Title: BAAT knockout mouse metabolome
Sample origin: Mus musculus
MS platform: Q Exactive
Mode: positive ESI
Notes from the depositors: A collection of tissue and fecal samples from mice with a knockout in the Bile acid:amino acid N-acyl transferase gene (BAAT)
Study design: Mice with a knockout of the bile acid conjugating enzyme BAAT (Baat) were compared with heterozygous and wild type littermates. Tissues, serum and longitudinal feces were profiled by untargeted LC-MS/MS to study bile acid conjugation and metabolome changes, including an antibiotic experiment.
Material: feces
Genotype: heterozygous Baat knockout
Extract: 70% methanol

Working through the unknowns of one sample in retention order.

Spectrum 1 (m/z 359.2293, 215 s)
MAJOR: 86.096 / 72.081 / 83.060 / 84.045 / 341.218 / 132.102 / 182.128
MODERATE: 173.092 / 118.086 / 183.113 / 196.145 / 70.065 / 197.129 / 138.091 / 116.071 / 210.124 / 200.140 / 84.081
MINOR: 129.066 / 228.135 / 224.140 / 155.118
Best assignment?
Tentatively Gln-Val-Leu, CC(C)CC(NC(=O)C(NC(=O)C(N)CCC(N)=O)C(C)C)C(=O)O or a related isomer (C16H30N4O5, [M+H]+). Confidence 0.52.
Ranked candidates for C16H30N4O5 [M+H]+: 0.26 Gln-Val-Leu, CC(C)CC(NC(=O)C(NC(=O)C(N)CCC(N)=O)C(C)C)C(=O)O | 0.07 Gln-Val-Ile, CCC(C)C(NC(=O)C(NC(=O)C(N)CCC(N)=O)C(C)C)C(=O)O | 0.67 something else
Peaks: m/z 341.218 C16H29N4O4+ (loss of H2O) | m/z 228.135 C10H18N3O3+ (loss of C6H13NO2) | m/z 224.140 C11H18N3O2+ (loss of C5H13NO3) | m/z 210.124 C10H16N3O2+ (loss of C6H15NO3) | m/z 200.140 C9H18N3O2+ (loss of C7H13NO3) | m/z 197.129 C10H17N2O2+ (loss of C6H14N2O3) | m/z 196.145 C10H18N3O+ (loss of C6H13NO4) | m/z 183.113 C9H15N2O2+ (loss of C7H16N2O3) | m/z 182.128 C9H16N3O+ (loss of C7H15NO4) | m/z 173.092 C7H13N2O3+ (loss of C9H18N2O2) | m/z 155.118 C8H15N2O+ | m/z 138.091 C8H12NO+ | m/z 132.102 C6H14NO2+ | m/z 129.066 C5H9N2O2+ | m/z 118.086 C5H12NO2+ | m/z 116.071 C5H10NO2+ | m/z 86.096 C5H12N+ | m/z 84.081 C5H10N+ | m/z 84.045 C4H6NO+ | m/z 83.060 C4H7N2+ | m/z 72.081 C4H10N+ | m/z 70.065 C4H8N+

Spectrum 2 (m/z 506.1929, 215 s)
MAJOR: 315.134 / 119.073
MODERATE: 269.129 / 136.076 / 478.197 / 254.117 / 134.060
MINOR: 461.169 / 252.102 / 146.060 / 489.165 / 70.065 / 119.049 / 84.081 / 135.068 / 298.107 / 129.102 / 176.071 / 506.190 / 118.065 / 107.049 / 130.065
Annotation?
Likely formula C27H27N3O7 ([M+H]+, ion C27H28N3O7+). Confidence 0.71.
Ranked candidates for C27H27N3O7 [M+H]+: 0.12 NC1Cc2ccc(O)c(c2)Oc2ccc(cc2)CC(C(=O)O)NC(=O)C(Cc2ccc(O)cc2)NC1=O (in silico) | 0.88 something else
Peaks: m/z 506.190 C27H28N3O7+ precursor | m/z 489.165 C27H25N2O7+ (loss of NH3) | m/z 478.197 C26H28N3O6+ (loss of CO) | m/z 461.169 C26H25N2O6+ (loss of CH3NO) | m/z 315.134 C17H19N2O4+ (loss of C10H9NO3) | m/z 298.107 C17H16NO4+ | m/z 269.129 C16H17N2O2+ | m/z 254.117 C16H16NO2+ | m/z 252.102 C16H14NO2+ | m/z 176.071 C10H10NO2+ | m/z 146.060 C9H8NO+ | m/z 136.076 C8H10NO+ | m/z 134.060 C8H8NO+ | m/z 130.065 C9H8N+ | m/z 129.102 C6H13N2O+ | m/z 119.073 C8H9N+• | m/z 119.049 C8H7O+ | m/z 118.065 C8H8N+ | m/z 107.049 C7H7O+ | m/z 84.081 C5H10N+ | m/z 70.065 C4H8N+

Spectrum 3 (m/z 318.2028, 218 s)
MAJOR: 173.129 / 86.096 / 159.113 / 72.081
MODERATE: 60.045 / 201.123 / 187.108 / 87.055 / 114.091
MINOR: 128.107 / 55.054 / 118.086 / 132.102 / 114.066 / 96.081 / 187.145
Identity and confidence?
Tentatively Ser-Val-Leu, CC(C)CC(NC(=O)C(NC(=O)C(N)CO)C(C)C)C(=O)O or a related isomer (C14H27N3O5, [M+H]+). Likely class: Carboxylic acids and derivatives. Confidence 0.52.
Ranked candidates for C14H27N3O5 [M+H]+: 0.20 Ser-Val-Ile, CCC(C)C(NC(=O)C(NC(=O)C(N)CO)C(C)C)C(=O)O | 0.15 Ser-Val-Leu, CC(C)CC(NC(=O)C(NC(=O)C(N)CO)C(C)C)C(=O)O | 0.07 Ser-Leu-Val, CC(C)CC(NC(=O)C(N)CO)C(=O)NC(C(=O)O)C(C)C | 0.58 something else
Peaks: m/z 201.123 C9H17N2O3+ (loss of C5H11NO2) | m/z 187.108 C8H15N2O3+ (loss of C6H13NO2) | m/z 173.129 C8H17N2O2+ (loss of C6H11NO3) | m/z 159.113 C7H15N2O2+ (loss of C7H13NO3) | m/z 132.102 C6H14NO2+ (loss of C8H14N2O3) | m/z 128.107 C7H14NO+ (loss of C7H14N2O4) | m/z 118.086 C5H12NO2+ | m/z 114.091 C6H12NO+ | m/z 87.055 C3H7N2O+ | m/z 86.096 C5H12N+ | m/z 72.081 C4H10N+ | m/z 60.045 C2H6NO+ | m/z 55.054 C4H7+

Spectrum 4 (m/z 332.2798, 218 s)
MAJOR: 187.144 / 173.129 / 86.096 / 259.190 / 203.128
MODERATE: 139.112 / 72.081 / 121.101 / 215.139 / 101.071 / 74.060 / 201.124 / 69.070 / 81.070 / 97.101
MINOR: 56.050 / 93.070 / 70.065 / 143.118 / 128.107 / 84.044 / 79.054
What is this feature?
Composition C18H38NO4+; not identified further. Confidence 1.00.
Peaks: m/z 259.190 C14H27O4+ (loss of C4H11N) | m/z 203.128 C10H19O4+ (loss of C8H19N) | m/z 139.112 C9H15O+ (loss of C9H23NO3) | m/z 121.101 C9H13+ | m/z 97.101 C7H13+ | m/z 93.070 C7H9+ | m/z 81.070 C6H9+ | m/z 79.054 C6H7+ | m/z 69.070 C5H9+

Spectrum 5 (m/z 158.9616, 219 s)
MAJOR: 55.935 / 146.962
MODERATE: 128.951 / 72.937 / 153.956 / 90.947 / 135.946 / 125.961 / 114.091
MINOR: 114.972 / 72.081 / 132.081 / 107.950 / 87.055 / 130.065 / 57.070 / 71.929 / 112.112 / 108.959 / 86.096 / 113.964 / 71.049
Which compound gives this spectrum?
Reads as inorganic or metal-containing ion. Confidence 0.80.

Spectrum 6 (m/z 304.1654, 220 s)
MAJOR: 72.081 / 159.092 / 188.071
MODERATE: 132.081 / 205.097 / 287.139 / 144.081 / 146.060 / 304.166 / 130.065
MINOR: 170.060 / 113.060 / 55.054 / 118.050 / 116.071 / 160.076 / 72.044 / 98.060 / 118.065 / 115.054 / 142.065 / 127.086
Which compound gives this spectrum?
Likely tryptophylvaline, CC(C)C(NC(=O)C(N)Cc1c[nH]c2ccccc12)C(=O)O or a close isomer (C16H21N3O3, [M+H]+). Confidence 0.71.
Ranked candidates for C16H21N3O3 [M+H]+: 0.71 tryptophylvaline, CC(C)C(NC(=O)C(N)Cc1c[nH]c2ccccc12)C(=O)O | 0.29 something else
Peaks: m/z 304.166 C16H22N3O3+ precursor | m/z 287.139 C16H19N2O3+ (loss of NH3) | m/z 205.097 C11H13N2O2+ (loss of C5H9NO) | m/z 188.071 C11H10NO2+ (loss of C5H12N2O) | m/z 170.060 C11H8NO+ (loss of C5H14N2O2) | m/z 160.076 C10H10NO+ (loss of C6H12N2O2) | m/z 159.092 C10H11N2+ (loss of C6H11NO3) | m/z 146.060 C9H8NO+ (loss of C7H14N2O2) | m/z 144.081 C10H10N+ (loss of C6H12N2O3) | m/z 132.081 C9H10N+ (loss of C7H12N2O3) | m/z 130.065 C9H8N+ (loss of C7H14N2O3) | m/z 118.065 C8H8N+ (loss of C8H14N2O3) | m/z 118.050 C4H8NO3+ (loss of C12H14N2) | m/z 116.071 C5H10NO2+ (loss of C11H12N2O) | m/z 113.060 C6H9O2+ (loss of C10H13N3O) | m/z 98.060 C5H8NO+ | m/z 72.081 C4H10N+ | m/z 72.044 C3H6NO+ | m/z 55.054 C4H7+

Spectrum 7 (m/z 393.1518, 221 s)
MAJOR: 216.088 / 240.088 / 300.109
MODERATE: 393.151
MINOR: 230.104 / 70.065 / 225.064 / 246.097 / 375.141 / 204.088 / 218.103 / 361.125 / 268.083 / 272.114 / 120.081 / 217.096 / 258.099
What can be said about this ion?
Tentatively COC(=O)NC(C(=O)OC)C(O)Cc1c(C)nc2n(C)c3nc[nH]c3c(=O)n12 (C16H20N6O6, [M+H]+). Likely class: Carboxylic acids and derivatives. Confidence 0.65.
Ranked candidates for C16H20N6O6 [M+H]+: 0.65 COC(=O)NC(C(=O)OC)C(O)Cc1c(C)nc2n(C)c3nc[nH]c3c(=O)n12 | 0.03 COC(=O)NC(CC(O)c1c(C)nc2n(C)c3nc[nH]c3c(=O)n12)C(=O)OC (in silico) | 0.32 something else
Peaks: m/z 393.151 C16H21N6O6+ precursor | m/z 375.141 C16H19N6O5+ (loss of H2O) | m/z 361.125 C15H17N6O5+ (loss of CH4O) | m/z 300.109 C14H14N5O3+ (loss of C2H7NO3) | m/z 272.114 C13H14N5O2+ (loss of C3H7NO4) | m/z 268.083 C13H10N5O2+ (loss of C3H11NO4) | m/z 246.097 C10H16NO6+ (loss of C6H5N5) | m/z 240.088 C12H10N5O+ (loss of C4H11NO5) | m/z 230.104 C11H12N5O+ (loss of C5H9NO5) | m/z 218.103 C10H12N5O+ (loss of C6H9NO5) | m/z 216.088 C10H10N5O+ (loss of C6H11NO5) | m/z 204.088 C9H10N5O+ (loss of C7H11NO5) | m/z 70.065 C4H8N+

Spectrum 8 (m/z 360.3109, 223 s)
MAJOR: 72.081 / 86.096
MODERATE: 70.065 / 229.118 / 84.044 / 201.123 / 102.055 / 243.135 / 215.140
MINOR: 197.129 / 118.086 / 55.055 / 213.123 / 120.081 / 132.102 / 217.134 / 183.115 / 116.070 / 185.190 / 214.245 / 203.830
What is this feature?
Ion formula probably C20H42NO4+. This spectrum alone may not be enough to confirm it. Confidence 0.64.
Ranked candidates for C20H41NO4 [M+H]+: 0.13 CCCCCCCCCCCCCC(=O)NCCOCCOCCO (in silico) | 0.87 something else
Peaks: m/z 132.102 C6H14NO2+ | m/z 120.081 C8H10N+ | m/z 118.086 C5H12NO2+ | m/z 116.070 C5H10NO2+ | m/z 102.055 C4H8NO2+ | m/z 86.096 C5H12N+ | m/z 84.044 C4H6NO+ | m/z 72.081 C4H10N+ | m/z 70.065 C4H8N+ | m/z 55.055 C4H7+
